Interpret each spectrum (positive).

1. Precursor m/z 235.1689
57.0702/21 = C4H9+ (*C(C)(C)C);
60.9893/1;
79.0544/1 = C6H7+;
110.0462/2;
179.1065/21 = C11H15O2+ (*c1cc(C=O)cc(C(C)(C)C)c1O);
188.9238/3;
193.9294/8;
211.9401/6;
235.1688/100 = C15H23O2+ (precursor)
Assignment: [M+H]+ of C15H22O2, probably 3,5-Ditert-butyl-4-hydroxybenzaldehyde, CC(C)(C)c1cc(C=O)cc(C(C)(C)C)c1O. Observed at 378 s.
Chance of each structure for C15H22O2 [M+H]+: 3,5-Ditert-butyl-4-hydroxybenzaldehyde, CC(C)(C)c1cc(C=O)cc(C(C)(C)C)c1O 82% | something else 18%

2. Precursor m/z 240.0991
86.0964/56 = C5H12N+;
95.0854/2 = C7H11+;
124.9996/54 = C2H6O4P+;
181.0257/41 = C5H10O5P+ (loss of C3H9N);
240.0992/100 = C8H19NO5P+ (precursor)
Assignment: [M]+ of C8H19NO5P; a weak lead is C[N+](C)(C)CCOP(=O)(O)OCCC=O or something close to it. Class: Organic phosphoric acids and derivatives. Observed at 364 s.
Chance of each structure: Glycero-3-phosphocholine, C[N+](C)(C)CCOP(=O)([O-])OCC(O)CO as [M+H-H2O]+ 30% | C[N+](C)(C)CCOP(=O)(O)OCCC=O as [M]+ 21% | C[N+](C)(C)CCOP(=O)([O-])OCC1CO1 as [M+H]+ 6% | 2-oxopropyl 2-(trimethylazaniumyl)ethyl phosphate, CC(=O)COP(=O)([O-])OCC[N+](C)(C)C as [M]+ 6% | something else 37%

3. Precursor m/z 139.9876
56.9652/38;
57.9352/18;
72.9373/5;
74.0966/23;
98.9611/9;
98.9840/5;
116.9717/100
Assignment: Reads as inorganic or metal-containing ion. Observed at 376 s.

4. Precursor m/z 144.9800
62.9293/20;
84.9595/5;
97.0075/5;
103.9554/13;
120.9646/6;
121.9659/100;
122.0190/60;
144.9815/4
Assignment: Reads as inorganic or metal-containing ion. Observed at 376 s.

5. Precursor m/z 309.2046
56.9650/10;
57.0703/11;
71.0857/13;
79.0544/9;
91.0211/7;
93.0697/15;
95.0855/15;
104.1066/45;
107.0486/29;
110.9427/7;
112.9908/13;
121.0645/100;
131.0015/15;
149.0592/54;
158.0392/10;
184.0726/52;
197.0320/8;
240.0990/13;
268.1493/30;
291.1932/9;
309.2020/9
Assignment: Small ions: 104.1066 C5H14NO+, 95.0855 C7H11+, 93.0697 C7H9+, 79.0544 C6H7+, 71.0857 C5H11+, 57.0703 C4H9+. Possible markers: 104.1066 (choline). No formula scored well. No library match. Observed at 375 s.

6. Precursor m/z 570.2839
86.0966/11 = C5H12N+;
88.0393/8 = C3H6NO2+;
91.0540/6 = C7H7+;
104.1068/11 = C5H14NO+;
184.0731/100 = C5H15NO4P+;
234.7777/6;
363.2852/6;
393.9007/6
Assignment: A weak lead: LPS 22:6, C28H44NO9P, [M+H]+. A better scan would help confirm this. Observed at 363 s.

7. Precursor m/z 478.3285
57.0702/9 = C4H9+;
62.0605/4 = C2H8NO+;
69.0700/4 = C5H9+;
71.0731/8;
71.0857/6 = C5H11+;
81.0700/7 = C6H9+;
86.0964/100 = C5H12N+;
95.0852/8 = C7H11+;
124.9997/21 = C2H6O4P+;
163.0152/34 = C5H8O4P+;
181.0256/5 = C5H10O5P+;
184.0730/10 = C5H15NO4P+;
337.2728/17 = C21H37O3+;
419.2553/13 = C21H40O6P+ (loss of C3H9N);
478.3281/93 = C24H49NO6P+ (precursor)
Assignment: Probably LPC 16:0, C24H50NO7P, as [M+H-H2O]+. Observed at 371 s.

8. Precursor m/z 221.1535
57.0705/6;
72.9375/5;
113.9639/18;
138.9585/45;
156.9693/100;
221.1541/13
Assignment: The ion is C14H21O2+. A better scan would help confirm this. Much of the strong signal is not assigned to this ion. Observed at 365 s.

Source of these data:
Sample origin: Mus musculus
Instrument: Q Exactive
Preparation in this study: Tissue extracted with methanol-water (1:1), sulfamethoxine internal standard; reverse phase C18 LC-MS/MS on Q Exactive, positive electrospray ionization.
Sample: extract: methanol-water (1:1); material: uterus; sex: female; method: C18 reverse phase, positive ESI, Q Exactive
Project: ABX 3D Mouse Plates 17-21
